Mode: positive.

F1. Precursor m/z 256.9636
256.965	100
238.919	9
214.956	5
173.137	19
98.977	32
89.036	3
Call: Reads as inorganic or metal-containing ion. Estimated probability 0.65. RT = 1.1 min

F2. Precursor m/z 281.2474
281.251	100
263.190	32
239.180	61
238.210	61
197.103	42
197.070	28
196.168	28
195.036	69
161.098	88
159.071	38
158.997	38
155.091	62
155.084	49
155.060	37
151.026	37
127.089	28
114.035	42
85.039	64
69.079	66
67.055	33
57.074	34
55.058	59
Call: By mass alone: 67.055 C5H7+. RT = 1.1 min

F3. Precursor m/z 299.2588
299.255	20
281.247	100	C18H33O2+
263.240	22
253.253	15	C17H33O+
245.225	7	C18H29+
235.234	5
216.950	6
187.001	18
156.102	5
149.129	5
147.120	10
137.096	6	C9H13O+
133.100	7	C10H13+
130.937	20
123.115	7
109.105	7
97.104	6
95.086	10	C7H11+
71.089	7
69.072	7
67.056	10
57.073	9
Call: The ion is C18H35O3+. A better scan would help confirm this. Estimated probability 0.97. RT = 1.1 min.
Possible structures for C18H34O3 [M+H]+ (probability): 10-Oxooctadecanoic acid, CCCCCCCCC(=O)CCCCCCCCC(=O)O 0.17 | 12-Oxooctadecanoic acid, CCCCCCC(=O)CCCCCCCCCCC(=O)O 0.09 | 9-Oxooctadecanoic acid, CCCCCCCCCC(=O)CCCCCCCC(=O)O 0.04 | 11-Oxooctadecanoic acid, CCCCCCCC(=O)CCCCCCCCCC(=O)O 0.03 | something else 0.67

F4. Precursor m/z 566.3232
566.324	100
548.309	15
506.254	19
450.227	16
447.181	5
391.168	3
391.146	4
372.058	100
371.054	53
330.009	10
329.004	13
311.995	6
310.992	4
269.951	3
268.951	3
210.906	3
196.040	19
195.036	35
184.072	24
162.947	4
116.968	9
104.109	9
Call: Tentative composition C28H50NNaO7P+. A better scan would help confirm this. RT = 1.1 min

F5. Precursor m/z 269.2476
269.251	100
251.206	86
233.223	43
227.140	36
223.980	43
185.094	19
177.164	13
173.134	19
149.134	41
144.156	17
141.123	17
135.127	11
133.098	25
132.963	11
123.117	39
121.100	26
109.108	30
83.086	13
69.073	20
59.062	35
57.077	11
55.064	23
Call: By mass alone: 123.117 C9H15+, 83.086 C6H11+. RT = 1.1 min

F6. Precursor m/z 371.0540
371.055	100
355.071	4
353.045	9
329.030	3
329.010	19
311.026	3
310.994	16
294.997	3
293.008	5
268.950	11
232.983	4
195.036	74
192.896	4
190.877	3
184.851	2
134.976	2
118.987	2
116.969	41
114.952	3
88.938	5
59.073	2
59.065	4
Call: Reads as metal adduct ion. Estimated probability 0.78. RT = 1.2 min

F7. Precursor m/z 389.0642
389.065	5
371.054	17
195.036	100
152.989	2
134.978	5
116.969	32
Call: Possibly a dimer of the ion at 195.036. Losses from the precursor: H2O to 371.054. RT = 1.2 min

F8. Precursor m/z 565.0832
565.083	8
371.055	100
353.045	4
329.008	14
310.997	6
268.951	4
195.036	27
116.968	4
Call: Candidate ion formulas, none certain: C27H22N2O8PS+ (score 0.11, explains 100%). RT = 1.2 min

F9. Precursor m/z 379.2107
379.207	19
361.221	4
361.203	4
318.997	14
296.997	6
296.160	5
275.009	4
261.147	8
258.965	7
249.074	10
214.954	14
197.133	4
195.037	5
194.095	4
149.023	100	C8H5O3+
113.134	6
101.069	4
101.058	11
84.082	6
71.089	4
57.074	4
55.063	6
Call: Tentative composition C21H31O6+. Class: Benzene and substituted derivatives. Estimated probability 0.59. RT = 1.2 min

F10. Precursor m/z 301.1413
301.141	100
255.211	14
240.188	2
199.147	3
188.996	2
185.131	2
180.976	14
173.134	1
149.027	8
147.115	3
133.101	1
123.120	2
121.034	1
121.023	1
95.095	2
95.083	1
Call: Tentative composition C16H22NaO4+. A better scan would help confirm this. RT = 1.2 min

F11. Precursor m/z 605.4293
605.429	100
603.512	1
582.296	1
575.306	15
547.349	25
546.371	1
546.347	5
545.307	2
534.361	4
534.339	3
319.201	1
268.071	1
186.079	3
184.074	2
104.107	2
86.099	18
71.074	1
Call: Tentative composition C31H62N2O7P+. Another ion of the same compound would help confirm this. RT = 1.4 min

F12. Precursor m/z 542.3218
542.322	100	precursor
486.145	2
483.249	61	C23H41NaO7P+
337.272	2
146.982	4	C2H5NaO4P+
104.108	6
86.099	1
Call: Ion C26H50NNaO7P+, likely [M+Na]+ of C26H50NO7P; structure open. Class: Glycerophospholipids. Estimated probability 0.96. RT = 1.5 min

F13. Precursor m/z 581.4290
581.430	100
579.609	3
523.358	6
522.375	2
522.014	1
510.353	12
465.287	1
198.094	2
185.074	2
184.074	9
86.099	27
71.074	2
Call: Tentative composition C29H62N2O7P+. A better scan would help confirm this. RT = 1.7 min

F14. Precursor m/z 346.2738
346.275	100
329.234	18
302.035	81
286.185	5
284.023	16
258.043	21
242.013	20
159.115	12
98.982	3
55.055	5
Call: Tentative composition C22H36NO2+. RT = 1.7 min

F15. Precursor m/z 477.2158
477.218	26	precursor
435.170	100	C19H33O7P2+
417.163	6
379.109	25	C15H25O7P2+
229.004	80	C5H11O6P2+
183.042	34
165.031	20	C5H10O4P+
159.021	5	C6H8O3P+
147.022	4
117.019	3
117.010	5
82.988	2
Call: Tentative composition C22H39O7P2+. Class: Benzene and substituted derivatives. Estimated probability 0.74. RT = 1.7 min

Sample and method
Organism listed for the study: Homo sapiens/Rattus norvegicus
Sample metadata: method: QTOF positive mode
Project: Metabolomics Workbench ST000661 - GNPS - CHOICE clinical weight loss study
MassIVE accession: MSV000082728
